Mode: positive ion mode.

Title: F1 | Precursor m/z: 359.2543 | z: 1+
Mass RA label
359.255 100 C18H35N2O5+ precursor
342.185 1
342.123 3
341.144 1
324.111 3
323.113 1
306.103 2
296.112 1
278.107 1
277.108 1
259.097 1
244.155 2 C12H22NO4+
234.207 2 C12H28NO3+
226.144 9 C12H20NO3+
186.113 3 C9H16NO3+
174.149 3 C9H20NO2+
172.133 15 C9H18NO2+
168.102 3 C9H14NO2+
158.118 1 C8H16NO2+
154.123 1
146.118 1 C7H16NO2+
134.090 1
133.086 2
128.107 2 C7H14NO+
116.107 25 C6H14NO+
114.091 3 C6H12NO+
107.086 1
104.042 2
103.039 5 C4H7O3+
98.097 15 C6H12N+
95.049 1
90.063 1
89.060 2
87.044 2 C4H7O2+
86.060 2 C4H8NO+
81.070 1 C6H9+
//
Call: Ion C18H35N2O5+, likely [M+H]+ of C18H34N2O5; structure open. Estimated probability 0.73. Retention 189 s.

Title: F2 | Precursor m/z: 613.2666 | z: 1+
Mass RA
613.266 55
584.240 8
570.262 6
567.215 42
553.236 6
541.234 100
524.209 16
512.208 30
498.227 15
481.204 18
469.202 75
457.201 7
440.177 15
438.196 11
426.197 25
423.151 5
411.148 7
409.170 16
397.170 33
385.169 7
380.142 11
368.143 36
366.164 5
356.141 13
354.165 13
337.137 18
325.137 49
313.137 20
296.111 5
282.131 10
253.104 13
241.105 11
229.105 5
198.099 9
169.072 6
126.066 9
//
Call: Tentative formulas, best first: C27H37N10O5S+ (100% of fragment height). Low-mass fragments fit 169.072 C6H9N4O2+, 126.066 C5H8N3O+. Retention 219 s.

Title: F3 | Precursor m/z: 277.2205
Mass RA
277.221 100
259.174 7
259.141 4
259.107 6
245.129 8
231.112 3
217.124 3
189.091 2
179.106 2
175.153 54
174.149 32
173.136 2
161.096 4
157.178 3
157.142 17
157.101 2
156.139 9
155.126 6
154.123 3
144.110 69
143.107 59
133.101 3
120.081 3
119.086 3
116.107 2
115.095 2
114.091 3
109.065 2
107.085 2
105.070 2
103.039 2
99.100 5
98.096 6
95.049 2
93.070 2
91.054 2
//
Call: Ion formula probably C14H30NO4+. What was isolated is the M+1 isotope of that ion. Retention 222 s.

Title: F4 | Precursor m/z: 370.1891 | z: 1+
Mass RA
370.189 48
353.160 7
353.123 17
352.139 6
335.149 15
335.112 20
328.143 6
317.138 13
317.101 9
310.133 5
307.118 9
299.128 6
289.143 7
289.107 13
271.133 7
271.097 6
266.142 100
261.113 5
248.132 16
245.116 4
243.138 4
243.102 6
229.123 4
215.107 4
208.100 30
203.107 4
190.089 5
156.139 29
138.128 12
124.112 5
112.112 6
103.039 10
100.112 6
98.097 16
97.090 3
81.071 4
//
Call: Tentative formulas, best first: C17H29N3O4P+ (63% of fragment height); C15H32NO7S+ (53% of fragment height); C18H29ClN3O3+ (47% of fragment height). Low-mass fragments fit 156.139 C9H18NO+, 138.128 C9H16N+, 124.112 C8H14N+, 112.112 C7H14N+, 103.039 C4H7O3+, 100.112 C6H14N+, 98.097 C6H12N+. Retention 225 s.

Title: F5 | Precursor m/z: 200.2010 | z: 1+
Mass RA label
200.201 27 C12H26NO+ precursor
142.159 100 C9H20N+ loss of C3H6O
100.112 36 C6H14N+
//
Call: Ion C12H26NO+, likely [M+H]+ of C12H25NO; structure open. Estimated probability 0.99. Retention 236 s.
Structure candidates for C12H25NO [M+H]+, most likely first: 4-(dibutylamino)butan-2-one, CCCCN(CCCC)CCC(C)=O: 0.39; none of these: 0.61

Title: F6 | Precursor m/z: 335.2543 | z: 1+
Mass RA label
335.254 83 C16H35N2O5+ precursor
317.143 6
317.107 3
303.199 4
299.129 3
289.146 3
285.189 3
271.134 3
267.179 5
243.137 3
236.186 3
218.175 100 C11H24NO3+
211.112 3
208.121 7
205.135 3
187.111 2
174.149 68 C9H20NO2+
160.133 8 C8H18NO2+
159.117 2
158.118 48 C8H16NO2+
157.102 2
156.139 90 C9H18NO+
145.101 3
144.102 5 C7H14NO2+
138.128 8 C9H16N+
135.080 2
119.085 3
116.107 7 C6H14NO+
114.091 14 C6H12NO+
107.086 3
98.097 33 C6H12N+
96.081 4 C6H10N+
95.086 3
93.070 3
81.070 6 C6H9+
79.055 2
//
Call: Ion formula probably C16H35N2O5+. This ion alone may not settle the call. Estimated probability 0.58. Retention 261 s.

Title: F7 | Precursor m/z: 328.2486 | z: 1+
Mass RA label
328.249 100 C18H34NO4+ precursor
311.149 5
311.113 3
293.139 8
293.103 3
275.164 1
275.128 5
265.143 2
265.107 1
257.118 1
247.133 3
247.097 1
233.118 2
229.123 3
227.177 1
205.122 1
191.107 1
187.112 2
179.106 1
174.185 2
172.170 6 C10H22NO+
157.086 9 C8H13O3+
142.159 2 C9H20N+
139.075 31 C8H11O2+
133.101 1
121.065 2 C8H9O+
119.086 2
114.091 8 C6H12NO+
111.081 2 C7H11O+
107.086 1
97.065 7 C6H9O+
95.049 3 C6H7O+
93.070 3 C7H9+
90.091 44 C4H12NO+
83.086 1
79.055 1
//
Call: Ion formula probably C18H34NO4+. Estimated probability 0.66. Retention 292 s.

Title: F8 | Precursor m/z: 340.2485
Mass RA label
340.248 100 C19H34NO4+ precursor
323.150 12
323.113 6
322.133 3
305.175 4
305.139 13
305.103 4
287.129 6
277.144 5
277.108 3
276.164 5
259.134 7
258.171 12 C13H24NO4+ loss of C6H10
241.123 3
236.132 12
231.138 3
178.089 4
172.170 22 C10H22NO+
169.122 5 C10H17O2+
169.086 12 C9H13O3+
151.112 14 C10H15O+
151.075 19 C9H11O2+
134.118 5 C6H16NO2+
133.101 5 C10H13+
133.086 4
133.065 4 C9H9O+
125.060 4 C7H9O2+
123.117 8 C9H15+
123.081 4 C8H11O+
116.107 3 C6H14NO+
107.086 61 C8H11+
105.070 3
98.097 4 C6H12N+
90.091 83 C4H12NO+
89.060 9
75.027 5
//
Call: Ion formula probably C19H34NO4+. Estimated probability 0.63. Retention 296 s.

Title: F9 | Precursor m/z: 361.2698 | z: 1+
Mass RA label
361.270 17 C18H37N2O5+ precursor
343.158 2
326.132 1
297.148 1
228.160 19 C12H22NO3+
226.181 4
174.149 100 C9H20NO2+
156.139 22 C9H18NO+
154.123 1
138.128 2
116.107 4
114.091 3
114.055 1
98.097 10 C6H12N+
96.081 1
95.049 1
81.070 2
//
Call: Ion C18H37N2O5+, likely [M+H]+ of C18H36N2O5; structure open. Estimated probability 0.80. Retention 296 s.

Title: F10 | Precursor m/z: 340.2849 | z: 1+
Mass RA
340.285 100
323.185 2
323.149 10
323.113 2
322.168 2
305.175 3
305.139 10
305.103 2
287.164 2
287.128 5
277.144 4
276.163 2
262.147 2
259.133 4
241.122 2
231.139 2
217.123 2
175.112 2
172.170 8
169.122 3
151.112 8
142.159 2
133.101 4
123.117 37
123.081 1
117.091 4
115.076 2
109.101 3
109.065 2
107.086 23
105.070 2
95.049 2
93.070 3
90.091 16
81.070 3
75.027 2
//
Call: Tentative formulas, best first: C20H38NO3+ (63% of fragment height). Low-mass fragments fit 172.170 C10H22NO+, 169.122 C10H17O2+, 151.112 C10H15O+, 133.101 C10H13+, 123.117 C9H15+, 117.091 C6H13O2+, 115.076 C6H11O2+, 109.101 C8H13+, 107.086 C8H11+, 93.070 C7H9+, 90.091 C4H12NO+, 81.070 C6H9+. Retention 326 s.

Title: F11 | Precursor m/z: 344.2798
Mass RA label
344.282 36 C19H38NO4+ precursor
327.146 4
309.171 4
309.135 6
308.194 6
291.161 4
290.184 6
268.163 4
262.188 4
252.131 6
234.121 5
206.126 8
205.122 5
182.094 12 C10H14O3+•
181.086 5 C10H13O3+
180.110 4
174.185 73 C10H24NO+
171.102 22 C9H15O3+
156.175 4 C10H22N+
153.091 100 C9H13O2+
139.075 6 C8H11O2+
135.080 36 C9H11O+
125.096 4 C8H13O+
123.081 4
117.070 7 C9H9+
111.081 10 C7H11O+
109.065 27 C7H9O+
108.089 4
107.086 36 C8H11+
97.065 6 C6H9O+
95.049 4 C6H7O+
93.070 28 C7H9+
85.065 14 C5H9O+
81.070 5 C6H9+
81.034 7 C5H5O+
79.054 8 C6H7+
//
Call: Ion formula probably C19H38NO4+. Estimated probability 0.54. Retention 346 s.

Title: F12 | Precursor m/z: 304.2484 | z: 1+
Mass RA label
304.250 100 C16H34NO4+ precursor
286.148 2
269.139 3
262.202 96 C13H28NO4+ loss of C3H6
248.078 28
237.149 3
227.128 2
219.138 2
218.212 57 C12H28NO2+ loss of C4H6O2
209.117 3
206.139 4 C9H20NO4+ loss of C7H14
192.015 7
181.123 2
174.185 12 C10H24NO+
167.107 3
162.149 15 C8H20NO2+
159.117 2
156.175 2
153.092 2
149.096 2
144.138 12 C8H18NO+
127.076 2
125.060 2
123.081 2
121.102 2
116.053 4
115.022 2
113.060 2
109.065 3
107.086 3
102.092 2
99.044 2
95.049 2
89.023 54 C3H5O3+
88.076 3
87.026 9
//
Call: Ion formula probably C16H34NO4+. Estimated probability 0.60. Retention 366 s.

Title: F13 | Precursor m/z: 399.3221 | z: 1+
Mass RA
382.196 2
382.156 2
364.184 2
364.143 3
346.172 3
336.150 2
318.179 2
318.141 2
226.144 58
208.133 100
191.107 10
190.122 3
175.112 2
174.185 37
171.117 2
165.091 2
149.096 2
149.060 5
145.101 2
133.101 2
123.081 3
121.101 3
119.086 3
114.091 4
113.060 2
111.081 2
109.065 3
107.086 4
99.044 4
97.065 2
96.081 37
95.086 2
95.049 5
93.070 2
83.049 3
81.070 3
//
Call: Tentative formulas, best first: C22H43N2O4+ (91% of fragment height). If right, neutral C22H42N2O4, [M+H]+. Assuming C22H43N2O4+: peaks explained: 226.144 C12H20NO3+, 208.133 C12H18NO2+, 191.107 C12H15O2+, 174.185 C10H24NO+, 149.060 C9H9O2+, 96.081 C6H10N+, 95.049 C6H7O+. Retention 375 s.

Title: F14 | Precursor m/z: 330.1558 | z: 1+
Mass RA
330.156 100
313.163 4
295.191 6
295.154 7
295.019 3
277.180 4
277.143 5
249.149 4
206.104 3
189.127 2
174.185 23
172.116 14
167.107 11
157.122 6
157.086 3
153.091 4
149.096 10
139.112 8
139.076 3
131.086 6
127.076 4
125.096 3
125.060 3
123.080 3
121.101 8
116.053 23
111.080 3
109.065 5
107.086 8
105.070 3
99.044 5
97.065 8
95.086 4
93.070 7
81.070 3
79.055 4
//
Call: Tentative formulas, best first: C16H28NO2S2+ (87% of fragment height). If right, neutral C16H27NO2S2, [M+H]+. Assuming C16H28NO2S2+: fragment formulas: 206.104 C9H20NS2+, 189.127 C13H17O+, 174.185 C10H24NO+, 172.116 C9H18NS+, 167.107 C10H15O2+, 157.122 C9H17O2+, 153.091 C9H13O2+, 149.096 C10H13O+, 139.112 C9H15O+, 139.076 C8H11O2+, 131.086 C10H11+, 127.076 C7H11O2+, 125.096 C8H13O+, 125.060 C7H9O2+, 123.080 C8H11O+, 121.101 C9H13+, 116.053 C5H10NS+, 111.080 C7H11O+, 109.065 C7H9O+, 107.086 C8H11+, 105.070 C8H9+, 99.044 C5H7O2+, 97.065 C6H9O+, 95.086 C7H11+, 93.070 C7H9+, 81.070 C6H9+, 79.055 C6H7+. Retention 380 s.

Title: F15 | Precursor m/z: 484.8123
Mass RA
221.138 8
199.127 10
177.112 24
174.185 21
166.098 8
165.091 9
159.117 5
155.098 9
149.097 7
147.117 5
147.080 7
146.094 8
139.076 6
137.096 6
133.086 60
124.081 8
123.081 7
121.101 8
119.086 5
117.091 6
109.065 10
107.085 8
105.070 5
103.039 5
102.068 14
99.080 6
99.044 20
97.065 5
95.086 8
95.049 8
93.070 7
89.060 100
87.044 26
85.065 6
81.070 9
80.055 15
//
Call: Low-mass fragments fit 174.185 C10H24NO+, 165.091 C10H13O2+, 159.117 C12H15+, 149.097 C10H13O+, 147.117 C11H15+, 139.076 C8H11O2+, 137.096 C9H13O+, 133.086 C6H13O3+, 123.081 C8H11O+, 121.101 C9H13+, 119.086 C9H11+, 117.091 C6H13O2+, 109.065 C7H9O+, 107.085 C8H11+, 103.039 C4H7O3+, 99.080 C6H11O+, 99.044 C5H7O2+, 97.065 C6H9O+, 95.086 C7H11+, 95.049 C6H7O+, 93.070 C7H9+, 89.060 C4H9O2+, 87.044 C4H7O2+, 85.065 C5H9O+, 81.070 C6H9+. Retention 401 s.

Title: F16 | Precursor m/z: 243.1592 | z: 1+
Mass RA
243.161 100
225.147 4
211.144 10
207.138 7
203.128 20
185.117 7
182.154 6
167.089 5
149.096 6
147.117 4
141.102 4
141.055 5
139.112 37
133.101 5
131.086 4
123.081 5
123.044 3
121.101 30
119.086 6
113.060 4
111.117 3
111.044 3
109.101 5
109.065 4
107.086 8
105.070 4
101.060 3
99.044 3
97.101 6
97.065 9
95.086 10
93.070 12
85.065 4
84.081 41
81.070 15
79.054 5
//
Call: Precursor loses 2 H2O to 207.138, C6H10O4 to 97.101. Low-mass fragments fit 141.055 C7H9O3+, 139.112 C9H15O+, 123.081 C8H11O+, 121.101 C9H13+, 113.060 C6H9O2+, 111.117 C8H15+, 111.044 C6H7O2+, 109.101 C8H13+, 109.065 C7H9O+, 107.086 C8H11+, 101.060 C5H9O2+, 99.044 C5H7O2+, 97.101 C7H13+, 97.065 C6H9O+, 95.086 C7H11+, 93.070 C7H9+, 85.065 C5H9O+, 84.081 C5H10N+, 81.070 C6H9+, 79.054 C6H7+. Retention 421 s.

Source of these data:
Source given for the study: environmental samples
MS platform: Q Exactive
Study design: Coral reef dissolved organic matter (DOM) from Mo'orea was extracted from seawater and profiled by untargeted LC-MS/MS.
Material: seawater DOM (PPL extract)
Method: Q Exactive LC-MS/MS, PPL extract
Setting: coral reef, Mo'orea
Project: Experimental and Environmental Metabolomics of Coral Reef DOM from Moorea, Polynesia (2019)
